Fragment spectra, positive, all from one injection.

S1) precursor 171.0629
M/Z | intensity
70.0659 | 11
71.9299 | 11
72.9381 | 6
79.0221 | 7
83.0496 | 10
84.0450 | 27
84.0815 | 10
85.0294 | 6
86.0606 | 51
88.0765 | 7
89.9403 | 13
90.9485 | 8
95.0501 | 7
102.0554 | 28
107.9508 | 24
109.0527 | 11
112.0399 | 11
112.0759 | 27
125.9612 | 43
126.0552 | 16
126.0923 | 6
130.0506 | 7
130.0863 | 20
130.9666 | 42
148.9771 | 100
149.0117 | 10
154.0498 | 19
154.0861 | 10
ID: Small ions: 126.0552 C6H8NO2+, 112.0399 C5H6NO2+, 102.0554 C4H8NO2+. Observed at 2.2 min.

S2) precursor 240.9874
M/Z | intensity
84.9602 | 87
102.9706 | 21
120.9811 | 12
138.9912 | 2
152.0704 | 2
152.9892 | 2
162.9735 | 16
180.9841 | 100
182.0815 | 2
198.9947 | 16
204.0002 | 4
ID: Reads as inorganic or metal-containing ion. Observed at 2.3 min.

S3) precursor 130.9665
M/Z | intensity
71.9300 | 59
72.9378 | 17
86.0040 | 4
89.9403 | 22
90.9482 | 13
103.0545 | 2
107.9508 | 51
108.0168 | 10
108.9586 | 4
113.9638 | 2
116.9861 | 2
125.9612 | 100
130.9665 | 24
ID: Reads as inorganic or metal-containing ion. Observed at 2.1 min.

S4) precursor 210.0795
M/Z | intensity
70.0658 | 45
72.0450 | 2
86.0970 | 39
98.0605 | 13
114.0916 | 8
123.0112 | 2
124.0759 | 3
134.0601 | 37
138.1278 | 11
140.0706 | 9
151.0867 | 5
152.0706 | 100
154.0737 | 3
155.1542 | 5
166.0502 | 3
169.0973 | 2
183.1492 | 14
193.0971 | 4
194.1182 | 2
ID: Best ion formula, uncertain: C7H16NO4S+. A better scan would help confirm this. Observed at 2.2 min.

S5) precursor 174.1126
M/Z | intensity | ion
70.0659 | 4 | C4H8N+
71.0499 | 5 | C4H7O+
79.0217 | 3 | 
83.0496 | 2 | C5H7O+ loss of C3H9NO2
84.0449 | 3 | C4H6NO+ loss of C4H10O2
84.0812 | 4 | C5H10N+ loss of C3H6O3
95.0497 | 2 | C6H7O+ loss of C2H9NO2
96.0449 | 2 | C5H6NO+ loss of C3H10O2
98.0969 | 24 | C6H12N+ loss of C2H4O3
102.0555 | 2 | C4H8NO2+ loss of C4H8O
110.0604 | 2 | C6H8NO+ loss of C2H8O2
111.0440 | 2 | C6H7O2+ loss of C2H9NO
111.9849 | 3 | 
112.1124 | 7 | C7H14N+ loss of CH2O3
114.0551 | 5 | C5H8NO2+ loss of C3H8O
118.0653 | 2 | 
128.1069 | 9 | C7H14NO+ loss of CH2O2
132.9584 | 4 | 
138.0552 | 2 | 
144.0656 | 4 | C6H10NO3+ loss of C2H6
146.0599 | 6 | 
148.9773 | 2 | 
150.9695 | 7 | 
155.9740 | 3 | 
156.0206 | 4 | 
156.0654 | 6 | 
156.1017 | 11 | C8H14NO2+ loss of H2O
174.1125 | 100 | C8H16NO3+ (precursor)
ID: Ion C8H16NO3+, likely [M+H]+ of C8H15NO3; structure open. Observed at 2.1 min.

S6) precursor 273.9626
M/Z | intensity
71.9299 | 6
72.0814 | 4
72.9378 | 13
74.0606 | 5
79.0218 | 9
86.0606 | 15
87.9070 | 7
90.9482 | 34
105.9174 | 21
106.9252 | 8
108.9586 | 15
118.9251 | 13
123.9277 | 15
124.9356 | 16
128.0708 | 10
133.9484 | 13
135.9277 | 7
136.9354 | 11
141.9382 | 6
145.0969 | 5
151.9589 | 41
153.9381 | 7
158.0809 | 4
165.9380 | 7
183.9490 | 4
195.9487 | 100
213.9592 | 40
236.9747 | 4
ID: Reads as inorganic or metal-containing ion. Observed at 2.1 min.

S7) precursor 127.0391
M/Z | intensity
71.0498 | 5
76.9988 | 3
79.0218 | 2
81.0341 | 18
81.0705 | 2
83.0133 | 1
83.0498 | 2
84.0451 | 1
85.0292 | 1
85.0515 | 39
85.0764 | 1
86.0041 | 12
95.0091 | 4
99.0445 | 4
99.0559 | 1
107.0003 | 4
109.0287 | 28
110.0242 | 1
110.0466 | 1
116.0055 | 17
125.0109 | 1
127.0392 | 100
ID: Composition C6H7O3+; not identified further. Observed at 2.1 min.

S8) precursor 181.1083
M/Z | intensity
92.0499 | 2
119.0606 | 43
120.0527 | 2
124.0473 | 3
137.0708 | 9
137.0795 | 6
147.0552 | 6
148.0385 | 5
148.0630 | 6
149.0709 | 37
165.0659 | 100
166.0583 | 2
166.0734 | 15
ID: Composition C8H13N4O+; not identified further. A better scan would help confirm this. Much of the strong signal is not assigned to this ion. Observed at 2.2 min.

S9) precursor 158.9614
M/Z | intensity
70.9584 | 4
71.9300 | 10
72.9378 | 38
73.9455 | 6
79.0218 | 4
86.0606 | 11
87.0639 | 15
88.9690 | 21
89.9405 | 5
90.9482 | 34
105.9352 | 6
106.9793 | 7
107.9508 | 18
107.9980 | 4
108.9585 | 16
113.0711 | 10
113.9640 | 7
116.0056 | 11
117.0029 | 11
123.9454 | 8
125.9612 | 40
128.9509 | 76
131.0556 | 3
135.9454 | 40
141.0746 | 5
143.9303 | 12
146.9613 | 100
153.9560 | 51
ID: Reads as inorganic or metal-containing ion. Observed at 2.2 min.

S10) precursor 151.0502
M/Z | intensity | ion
72.9379 | 2 | 
78.9678 | 3 | 
80.0501 | 4 | C5H6N+ loss of C2HNO2
81.0706 | 1 | 
90.9484 | 2 | 
91.0581 | 1 | 
95.0496 | 1 | 
95.0606 | 2 | C5H7N2+ loss of C2O2
95.0691 | 1 | 
95.0861 | 1 | 
96.0450 | 3 | C5H6NO+ loss of C2HNO
100.0248 | 1 | 
105.0452 | 1 | C6H5N2+ loss of CH2O2
106.0292 | 1 | 
108.9582 | 1 | 
109.0153 | 1 | 
109.0762 | 1 | 
120.9408 | 2 | 
123.0555 | 37 | C6H7N2O+ loss of CO
123.9646 | 2 | 
124.0395 | 19 | C6H6NO2+ loss of HCN
128.0195 | 2 | 
133.0398 | 37 | C7H5N2O+ loss of H2O
133.0759 | 3 | 
134.0475 | 1 | 
135.9275 | 1 | 
138.9511 | 4 | 
151.0502 | 100 | C7H7N2O2+ (precursor)
ID: Ion C7H7N2O2+, likely [M+H]+ of C7H6N2O2; structure open. Observed at 2.2 min.

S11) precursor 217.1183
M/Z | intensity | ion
72.0814 | 84 | C4H10N+
73.0290 | 5 | C3H5O2+
74.0606 | 3 | 
86.0605 | 100 | C4H8NO+
118.0864 | 3 | 
128.0707 | 11 | C6H10NO2+ loss of C3H7NO2
140.0705 | 8 | C7H10NO2+ loss of C2H7NO2
145.0971 | 4 | 
146.0811 | 2 | 
158.0811 | 50 | C7H12NO3+ loss of C2H5NO
199.1077 | 3 | 
217.1189 | 3 | C9H17N2O4+ (precursor)
ID: Ion C9H17N2O4+, likely [M+H]+ of C9H16N2O4; structure open. Likely class: Carboxylic acids and derivatives. Observed at 2.2 min.

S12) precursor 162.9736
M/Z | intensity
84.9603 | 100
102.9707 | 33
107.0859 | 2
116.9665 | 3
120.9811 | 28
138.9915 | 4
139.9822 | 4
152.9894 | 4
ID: Reads as calcium adduct ion (CaC3H7O3S+). Observed at 2.1 min.

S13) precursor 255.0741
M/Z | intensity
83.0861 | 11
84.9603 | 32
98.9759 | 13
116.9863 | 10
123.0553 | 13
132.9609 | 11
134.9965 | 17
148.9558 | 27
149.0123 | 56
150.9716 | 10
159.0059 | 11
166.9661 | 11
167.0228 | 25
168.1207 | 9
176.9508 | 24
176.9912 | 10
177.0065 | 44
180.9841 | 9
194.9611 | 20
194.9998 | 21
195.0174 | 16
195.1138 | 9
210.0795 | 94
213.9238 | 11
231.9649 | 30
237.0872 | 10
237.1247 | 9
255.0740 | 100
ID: Best ion formula, uncertain: C9H16KN2O4+. Another ion of the same compound would help confirm this. Observed at 2.1 min.

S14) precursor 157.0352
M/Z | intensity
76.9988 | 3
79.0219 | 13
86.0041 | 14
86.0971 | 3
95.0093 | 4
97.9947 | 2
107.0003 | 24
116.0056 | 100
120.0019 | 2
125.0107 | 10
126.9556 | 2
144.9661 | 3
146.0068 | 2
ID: Best ion formula, uncertain: C4H13O2S2+. This spectrum alone may not be enough to confirm it. Much of the strong signal is not assigned to this ion. Observed at 2.1 min.

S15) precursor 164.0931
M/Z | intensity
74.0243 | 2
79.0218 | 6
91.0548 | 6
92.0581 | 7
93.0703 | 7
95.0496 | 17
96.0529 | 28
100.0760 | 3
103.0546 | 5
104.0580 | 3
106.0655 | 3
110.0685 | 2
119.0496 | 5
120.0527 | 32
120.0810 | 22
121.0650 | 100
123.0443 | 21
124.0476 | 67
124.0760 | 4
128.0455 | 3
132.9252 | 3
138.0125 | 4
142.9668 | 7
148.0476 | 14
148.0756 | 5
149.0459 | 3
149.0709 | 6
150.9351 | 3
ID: Composition C7H10N5+; not identified further. A better scan would help confirm this. Much of the strong signal is not assigned to this ion. Observed at 2.1 min.

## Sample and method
Organism: Streptomyces scabies
Instrument: Q Exactive
Study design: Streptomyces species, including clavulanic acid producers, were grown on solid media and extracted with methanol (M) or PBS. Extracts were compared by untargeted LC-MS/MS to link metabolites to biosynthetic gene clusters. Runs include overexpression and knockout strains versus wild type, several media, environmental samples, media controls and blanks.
Genotype: wild type
Extract: methanol
Medium: OBA
Study: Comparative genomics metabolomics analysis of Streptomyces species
